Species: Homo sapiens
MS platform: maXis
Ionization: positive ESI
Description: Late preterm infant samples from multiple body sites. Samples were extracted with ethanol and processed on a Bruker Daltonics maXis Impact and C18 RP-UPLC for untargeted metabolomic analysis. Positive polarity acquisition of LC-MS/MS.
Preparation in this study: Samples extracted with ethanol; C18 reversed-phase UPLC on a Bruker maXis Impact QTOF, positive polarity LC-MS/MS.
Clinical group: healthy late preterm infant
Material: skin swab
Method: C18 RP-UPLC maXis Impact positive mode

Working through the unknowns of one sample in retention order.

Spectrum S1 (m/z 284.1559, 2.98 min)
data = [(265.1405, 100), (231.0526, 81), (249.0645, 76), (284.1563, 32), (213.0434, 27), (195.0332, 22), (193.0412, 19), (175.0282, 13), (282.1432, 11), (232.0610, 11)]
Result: Not annotated.

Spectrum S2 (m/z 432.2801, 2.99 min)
data = [(89.0603, 100, "C4H9O2+ (*CCOCCO)"), (133.0861, 96, "C6H13O3+ (*CCOCCOCCO)"), (177.1113, 40, "C8H17O4+ (*CCOCCOCCOCCO)"), (249.0627, 31), (415.2537, 19, "C18H39O10+ (NH3 lost)"), (231.0541, 16), (233.0780, 13), (213.0487, 9), (134.0920, 9), (178.1173, 7)]
Result: [M+NH4]+ of C18H38O10, probably Nonaethylene glycol, OCCOCCOCCOCCOCCOCCOCCOCCOCCO. Likely class: Organooxygen compounds.
Chance of each structure for C18H38O10 [M+NH4]+: Nonaethylene glycol, OCCOCCOCCOCCOCCOCCOCCOCCOCCO, p=0.87; not listed, p=0.13

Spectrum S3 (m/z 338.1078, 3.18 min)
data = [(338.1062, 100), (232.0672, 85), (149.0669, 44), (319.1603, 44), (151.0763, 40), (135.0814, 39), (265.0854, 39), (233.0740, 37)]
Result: Tentative composition C18H18NaO5+. What was isolated is the M+1 isotope of that ion.

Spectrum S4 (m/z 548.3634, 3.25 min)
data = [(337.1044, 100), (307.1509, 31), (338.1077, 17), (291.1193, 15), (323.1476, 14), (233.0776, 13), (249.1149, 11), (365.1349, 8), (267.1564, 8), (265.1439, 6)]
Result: Ion formula C24H54NO12+; adduct and structure open. A better scan would help confirm this. Some main peaks are unassigned, so the spectrum may be mixed.

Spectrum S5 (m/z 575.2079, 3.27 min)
data = [(575.2072, 100, "C27H36NaO12+ precursor"), (249.1119, 13), (495.1528, 6), (337.1060, 5, "C18H18NaO5+"), (250.1156, 4), (365.1360, 3, "C20H22NaO5+"), (251.1211, 2), (307.1532, 2), (506.1809, 2), (440.1610, 1)]
Result: [M+Na]+ of C27H36O12; probably Lyoniside, COc1cc(C2c3c(cc(OC)c(O)c3OC)CC(CO)C2COC2OCC(O)C(O)C2O)cc(OC)c1O or a near isomer.
Chance of each structure for C27H36O12 [M+Na]+: Lyoniside, COc1cc(C2c3c(cc(OC)c(O)c3OC)CC(CO)C2COC2OCC(O)C(O)C2O)cc(OC)c1O, p=0.25; COc1cc(C2c3c(cc(OC)c(OC4OCC(O)C(O)C4O)c3OC)CC(CO)C2CO)cc(OC)c1O, p=0.05; not listed, p=0.70

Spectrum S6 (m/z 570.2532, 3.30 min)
data = [(249.1122, 100, "C14H17O4+"), (250.1144, 13), (307.1515, 8), (495.1543, 4), (251.1240, 3), (323.1489, 3), (337.1019, 3), (219.1035, 3), (233.1185, 2), (293.1400, 2)]
Result: Ion C27H40NO12+, likely [M+NH4]+ of C27H36O12; structure open. Likely class: Lignan glycosides.
Chance of each structure for C27H36O12 [M+NH4]+: Lyoniside, COc1cc(C2c3c(cc(OC)c(O)c3OC)CC(CO)C2COC2OCC(O)C(O)C2O)cc(OC)c1O, p=0.30; not listed, p=0.70

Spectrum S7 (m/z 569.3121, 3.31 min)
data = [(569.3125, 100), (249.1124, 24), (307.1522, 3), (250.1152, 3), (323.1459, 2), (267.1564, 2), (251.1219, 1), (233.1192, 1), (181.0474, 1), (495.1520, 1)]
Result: [M+Na]+ of C24H50O13, probably dodecaethylene glycol, OCCOCCOCCOCCOCCOCCOCCOCCOCCOCCOCCOCCO. Another ion of the same compound would help confirm this.

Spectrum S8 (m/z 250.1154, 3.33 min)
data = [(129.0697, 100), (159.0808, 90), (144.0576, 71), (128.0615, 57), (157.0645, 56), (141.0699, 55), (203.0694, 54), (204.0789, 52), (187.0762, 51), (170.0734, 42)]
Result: Tentative composition C14H17O4+. What was isolated is the M+1 isotope of that ion.

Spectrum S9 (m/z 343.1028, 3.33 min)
data = [(181.0492, 100, "C9H9O4+ (C6H10O5 lost)"), (105.0340, 60, "C7H5O+"), (163.0764, 59, "C10H11O2+ (C5H8O7 lost)"), (140.0464, 12), (153.0562, 9, "C8H9O3+ (C7H10O6 lost)"), (155.0701, 8, "C8H11O3+ (C7H8O6 lost)"), (95.0507, 8, "C6H7O+"), (341.1964, 7), (299.0994, 6), (135.0796, 6, "C9H11O+")]
Result: [M+H-H2O]+ of C15H20O10; a weak lead is COc1cc(C(=O)OCC2OC(O)C(O)C(O)C2O)cc(OC)c1O or something close to it.
Chance of each structure for C15H20O10 [M+H-H2O]+: COc1cc(C(=O)OCC2OC(O)C(O)C(O)C2O)cc(OC)c1O, p=0.30; Benzoic acid + 1O, 2MeO, O-Hex, COc1cc(C(=O)OC2OC(CO)C(O)C(O)C2O)cc(OC)c1O, p=0.08; COc1cc(C(=O)OC2C(O)OC(CO)C(O)C2O)cc(OC)c1O, p=0.05; COc1cc(C(=O)OC2C(O)C(O)OC(CO)C2O)cc(OC)c1O (in silico), p=0.04; not listed, p=0.53

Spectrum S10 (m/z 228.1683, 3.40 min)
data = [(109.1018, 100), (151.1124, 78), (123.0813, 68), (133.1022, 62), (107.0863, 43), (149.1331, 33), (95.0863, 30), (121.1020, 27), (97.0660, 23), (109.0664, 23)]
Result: Ion C13H23O3+, likely [M+H]+ of C13H22O3; structure open. What was isolated is the M+1 isotope of that ion.

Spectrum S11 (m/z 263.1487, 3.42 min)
data = [(125.0961, 100, "C8H13O+ (C4H10O5 lost)"), (97.1018, 78, "C7H13+ (C5H10O6 lost)"), (189.1123, 48, "C9H17O4+ (C3H6O2 lost)"), (107.0860, 31, "C8H11+ (C4H12O6 lost)"), (227.1275, 29, "C12H19O4+ (2 H2O lost)"), (83.0860, 24, "C6H11+ (C6H12O6 lost)"), (171.1024, 23, "C9H15O3+ (C3H8O3 lost)"), (135.0823, 23, "C9H11O+ (C3H12O5 lost)"), (151.1103, 18, "C10H15O+ (C2H8O5 lost)"), (123.0801, 16, "C8H11O+ (C4H12O5 lost)")]
Result: Likely the lipid MG 9:1;O2 (C12H22O6, [M+H]+).

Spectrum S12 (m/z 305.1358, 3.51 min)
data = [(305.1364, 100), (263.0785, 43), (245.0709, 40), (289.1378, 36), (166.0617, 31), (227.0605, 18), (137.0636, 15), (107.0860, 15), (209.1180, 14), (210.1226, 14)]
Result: Tentative composition C15H22NaO5+. A better scan would help confirm this.

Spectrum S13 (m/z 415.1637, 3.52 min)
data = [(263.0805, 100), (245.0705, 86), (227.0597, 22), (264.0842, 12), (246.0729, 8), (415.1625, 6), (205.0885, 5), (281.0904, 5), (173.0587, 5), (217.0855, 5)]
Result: Tentative composition C19H27O10+. May be an in-source fragment. Some main peaks are unassigned, so the spectrum may be mixed.

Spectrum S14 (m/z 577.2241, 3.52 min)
data = [(577.2238, 100, "C27H38NaO12+ precursor"), (337.1049, 52, "C18H18NaO5+"), (265.1413, 51), (307.1518, 31), (263.0830, 13), (305.1373, 13), (391.1674, 10), (267.1567, 10), (365.1350, 9, "C20H22NaO5+"), (338.1080, 8)]
Result: Ion C27H38NaO12+, likely [M+Na]+ of C27H38O12; structure open. Another ion of the same compound would help confirm this.

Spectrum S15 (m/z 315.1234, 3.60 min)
data = [(149.0603, 100, "C9H9O2+ (*CCOC(=O)c1ccccc1)"), (107.0496, 75, "C7H7O+ (*C(=O)c1ccccc1)"), (105.0346, 34, "C7H5O+ benzoyl"), (133.0657, 21, "C9H9O+ (C9H10O4 lost)"), (150.0626, 10), (145.0661, 8, "C10H9O+ (C8H10O4 lost)"), (147.0809, 8, "C10H11O+ (C8H8O4 lost)"), (187.1131, 5, "C13H15O+ (C5H4O4 lost)"), (245.0697, 5), (108.0526, 4)]
Result: [M+H]+ of C18H18O5, probably Diethylene glycol dibenzoate, O=C(OCCOCCOC(=O)c1ccccc1)c1ccccc1. Likely class: Benzene and substituted derivatives.
Chance of each structure for C18H18O5 [M+H]+: Diethylene glycol dibenzoate, O=C(OCCOCCOC(=O)c1ccccc1)c1ccccc1, p=0.90; not listed, p=0.10

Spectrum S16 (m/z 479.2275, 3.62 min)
data = [(107.0497, 100, "C7H7O+"), (133.0652, 31, "C9H9O+"), (187.1131, 29, "C13H15O+"), (281.1537, 17, "C19H21O2+ (C6H14O7 lost)"), (147.0801, 17, "C10H11O+"), (108.0531, 10), (161.0970, 9, "C11H13O+"), (149.0591, 8, "C9H9O2+"), (173.0594, 5, "C11H9O2+"), (121.0644, 5, "C8H9O+")]
Result: [M+H]+ of C25H34O9; a weak lead is OCC1OC(OC(CCc2ccc(O)cc2)CC(O)CCc2ccc(O)cc2)C(O)C(O)C1O or something close to it. Likely class: Diarylheptanoids.
Chance of each structure for C25H34O9 [M+H]+: OCC1OC(OC(CCc2ccc(O)cc2)CC(O)CCc2ccc(O)cc2)C(O)C(O)C1O, p=0.32; OCC1OC(OC(CCc2ccc(O)cc2)C(O)CCCc2ccc(O)cc2)C(O)C(O)C1O, p=0.04; not listed, p=0.64

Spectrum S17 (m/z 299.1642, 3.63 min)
data = [(107.0491, 100, "C7H7O+ (C12H16O2 lost)"), (209.1191, 23, "C12H17O3+ (C7H6 lost)"), (125.0614, 18, "C7H9O2+ (C12H14O lost)"), (211.0746, 18, "C14H11O2+ (C5H12O lost)"), (133.0660, 18, "C9H9O+ (C10H14O2 lost)"), (237.0928, 18, "C16H13O2+ (C3H10O lost)"), (147.0810, 14, "C10H11O+ (C9H12O2 lost)"), (191.1048, 13, "C12H15O2+ (C7H8O lost)"), (135.0817, 12, "C9H11O+ (C10H12O2 lost)"), (149.0992, 12)]
Result: Ion formula C19H23O3+; adduct and structure open. A better scan would help confirm this.

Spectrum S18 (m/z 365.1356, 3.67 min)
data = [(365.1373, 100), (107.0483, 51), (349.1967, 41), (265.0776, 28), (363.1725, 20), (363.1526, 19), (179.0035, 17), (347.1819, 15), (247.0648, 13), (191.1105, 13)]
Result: Tentative composition C20H22NaO5+. A better scan would help confirm this.

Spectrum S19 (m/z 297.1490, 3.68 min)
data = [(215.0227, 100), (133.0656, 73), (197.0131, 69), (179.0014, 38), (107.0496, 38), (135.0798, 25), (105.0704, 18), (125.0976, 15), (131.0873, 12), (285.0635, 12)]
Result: Ion formula C19H21O3+; adduct and structure open. A better scan would help confirm this. Some main peaks are unassigned, so the spectrum may be mixed.

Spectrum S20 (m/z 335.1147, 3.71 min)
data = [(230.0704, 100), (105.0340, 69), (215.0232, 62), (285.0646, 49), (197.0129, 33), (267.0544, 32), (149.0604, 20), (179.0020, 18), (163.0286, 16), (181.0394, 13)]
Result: Reads as metal adduct ion.

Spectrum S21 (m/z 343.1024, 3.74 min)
data = [(181.0502, 100, "C9H9O4+ (C6H10O5 lost)"), (105.0339, 89, "C7H5O+"), (163.0759, 73, "C10H11O2+ (C5H8O7 lost)"), (149.0601, 24, "C9H9O2+ (C6H10O7 lost)"), (283.0252, 19), (140.0479, 14), (153.0558, 13, "C8H9O3+ (C7H10O6 lost)"), (137.0606, 11, "C8H9O2+"), (238.9993, 10), (171.0653, 9, "C8H11O4+ (C7H8O5 lost)")]
Result: [M+H-H2O]+ of C15H20O10; a weak lead is COc1cc(C(=O)OCC2OC(O)C(O)C(O)C2O)cc(OC)c1O or something close to it. A better scan would help confirm this.
Chance of each structure for C15H20O10 [M+H-H2O]+: COc1cc(C(=O)OCC2OC(O)C(O)C(O)C2O)cc(OC)c1O, p=0.24; Benzoic acid + 1O, 2MeO, O-Hex, COc1cc(C(=O)OC2OC(CO)C(O)C(O)C2O)cc(OC)c1O, p=0.07; COc1cc(C(=O)OC2C(O)OC(CO)C(O)C2O)cc(OC)c1O, p=0.04; COc1cc(C(=O)OC2C(O)C(O)OC(CO)C2O)cc(OC)c1O (in silico), p=0.03; not listed, p=0.62

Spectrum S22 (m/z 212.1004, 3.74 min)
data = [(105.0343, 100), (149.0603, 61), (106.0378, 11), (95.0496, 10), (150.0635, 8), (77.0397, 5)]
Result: [M+H]+ of C11H14O4, probably 2-(2-Hydroxyethoxy)ethyl benzoate, O=C(OCCOCCO)c1ccccc1. Likely class: Benzene and substituted derivatives. What was isolated is the M+1 isotope of that ion.

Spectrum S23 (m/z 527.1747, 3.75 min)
data = [(181.0498, 100, "C9H9O4+"), (185.0815, 23, "C9H13O4+"), (182.0536, 11), (153.0548, 10, "C8H9O3+"), (325.0912, 7, "C15H17O8+"), (155.0706, 5, "C8H11O3+"), (199.0605, 4), (154.0619, 3), (186.0851, 3), (140.0466, 3)]
Result: [M+H]+ of C24H30O13; a weak lead is COc1cc(C(=O)OCC2OC(Oc3cc(OC)c(OC)c(OC)c3)C(O)C(O)C2O)cc(OC)c1O or something close to it. Likely class: Tannins.
Chance of each structure for C24H30O13 [M+H]+: COc1cc(C(=O)OCC2OC(Oc3cc(OC)c(OC)c(OC)c3)C(O)C(O)C2O)cc(OC)c1O, p=0.12; COc1cc(OC)c(OC2OC(COC(=O)c3cc(OC)c(O)c(OC)c3)C(O)C(O)C2O)c(OC)c1 (in silico), p=0.04; not listed, p=0.84

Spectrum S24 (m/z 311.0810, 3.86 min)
data = [(156.0774, 100, "C6H10N3O2+ (*Nc1cc(OC)nc(OC)n1)"), (156.0120, 41, "C6H6NO2S+ (*S(=O)(=O)c1ccc(N)cc1)"), (108.0446, 37, "C6H6NO+"), (92.0502, 19, "C6H6N+ (*c1ccc(N)cc1)"), (311.0807, 18, "C12H15N4O4S+ precursor"), (154.0618, 13, "C6H8N3O2+ (*Nc1cc(OC)nc(OC)n1)"), (245.1039, 11, "C12H13N4O2+ (H2O2S lost)"), (218.0247, 8, "C6H8N3O4S+ (*S(=O)(=O)Nc1cc(OC)nc(OC)n1)"), (155.0691, 8), (173.0582, 7)]
Result: [M+H]+ of C12H14N4O4S, probably Sulfadimethoxine, COc1cc(NS(=O)(=O)c2ccc(N)cc2)nc(OC)n1. Likely class: Benzene and substituted derivatives.
Chance of each structure for C12H14N4O4S [M+H]+: Sulfadimethoxine, COc1cc(NS(=O)(=O)c2ccc(N)cc2)nc(OC)n1, p=0.79; sulphamoprine, COc1cc(OC)nc(NS(=O)(=O)c2ccc(N)cc2)n1, p=0.09; Sulfadoxine, COc1ncnc(NS(=O)(=O)c2ccc(N)cc2)c1OC, p=0.05; not listed, p=0.07

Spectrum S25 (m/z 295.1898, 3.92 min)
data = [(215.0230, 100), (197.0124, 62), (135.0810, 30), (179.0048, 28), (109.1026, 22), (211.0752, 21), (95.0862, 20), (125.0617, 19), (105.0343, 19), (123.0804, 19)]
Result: Tentative composition C17H27O4+.

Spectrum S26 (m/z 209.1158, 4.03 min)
data = [(105.0349, 100, "C7H5O+ (C5H12O2 lost)"), (149.0598, 80, "C9H9O2+ (C3H8O lost)"), (95.0494, 25, "C6H7O+ (C6H10O2 lost)"), (133.1018, 9, "C10H13+ (C2H4O3 lost)"), (149.0208, 7), (105.0724, 6), (77.0400, 5, "C6H5+ (C6H12O3 lost)"), (149.0935, 4), (109.0563, 4)]
Result: Ion C12H17O3+, likely [M+H]+ of C12H16O3; structure open. Likely class: Benzene and substituted derivatives. A better scan would help confirm this.
Chance of each structure for C12H16O3 [M+H]+: 2-propoxyethyl benzoate, CCCOCCOC(=O)c1ccccc1, p=0.27; 2-propan-2-yloxyethyl benzoate, CC(C)OCCOC(=O)c1ccccc1, p=0.07; not listed, p=0.66

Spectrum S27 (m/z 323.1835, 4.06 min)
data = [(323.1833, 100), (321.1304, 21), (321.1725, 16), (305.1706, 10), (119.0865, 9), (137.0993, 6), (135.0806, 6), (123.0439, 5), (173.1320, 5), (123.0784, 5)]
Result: Tentative composition C18H27O5+. A better scan would help confirm this.

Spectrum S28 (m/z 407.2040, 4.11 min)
data = [(407.2048, 100, "C22H31O7+ precursor"), (405.1862, 38), (251.1280, 32, "C14H19O4+ (C8H12O3 lost)"), (389.1951, 15, "C22H29O6+ (H2O lost)"), (139.0764, 6, "C8H11O2+"), (252.1312, 5), (293.1339, 5), (387.1801, 5), (207.1012, 4, "C12H15O3+"), (97.0667, 4, "C6H9O+")]
Result: Tentative composition C22H31O7+. A better scan would help confirm this.

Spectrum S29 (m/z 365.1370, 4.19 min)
data = [(365.1353, 100, "C20H22NaO5+ precursor"), (363.1768, 55), (195.0995, 34, "C9H16NaO3+ (C11H6O2 lost)"), (349.1979, 20), (249.1101, 19), (123.0807, 17, "C8H11O+"), (99.0449, 16, "C5H7O2+"), (249.1480, 14), (149.0937, 13, "C8H14NaO+"), (207.1006, 13)]
Result: Ion C20H22NaO5+, likely [M+Na]+ of C20H22O5; structure open. Likely class: Benzene and substituted derivatives. A better scan would help confirm this.
Chance of each structure for C20H22O5 [M+Na]+: Di(propylene glycol) dibenzoate, CC(COCC(C)OC(=O)c1ccccc1)OC(=O)c1ccccc1, p=0.23; 2-(2-benzoyloxypropoxy)propyl benzoate, CC(COC(=O)c1ccccc1)OCC(C)OC(=O)c1ccccc1, p=0.16; 3-(3-benzoyloxypropoxy)propyl benzoate, O=C(OCCCOCCCOC(=O)c1ccccc1)c1ccccc1, p=0.12; 2-(1-benzoyloxypropan-2-yloxy)propyl benzoate, CC(COC(=O)c1ccccc1)OC(C)COC(=O)c1ccccc1, p=0.05; not listed, p=0.44

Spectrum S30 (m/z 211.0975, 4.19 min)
data = [(105.0349, 100, "C7H5O+ benzoyl"), (149.0600, 94, "C9H9O2+ (*CCOC(=O)c1ccccc1)"), (95.0506, 13, "C6H7O+ (C5H8O3 lost)"), (106.0369, 8), (203.0942, 6), (185.0867, 5), (77.0397, 5, "C6H5+ phenyl"), (133.0167, 5), (150.0642, 4), (191.0601, 4)]
Result: [M+H]+ of C11H14O4, probably 2-(2-Hydroxyethoxy)ethyl benzoate, O=C(OCCOCCO)c1ccccc1. Likely class: Benzene and substituted derivatives.
Chance of each structure for C11H14O4 [M+H]+: 2-(2-Hydroxyethoxy)ethyl benzoate, O=C(OCCOCCO)c1ccccc1, p=0.75; not listed, p=0.25
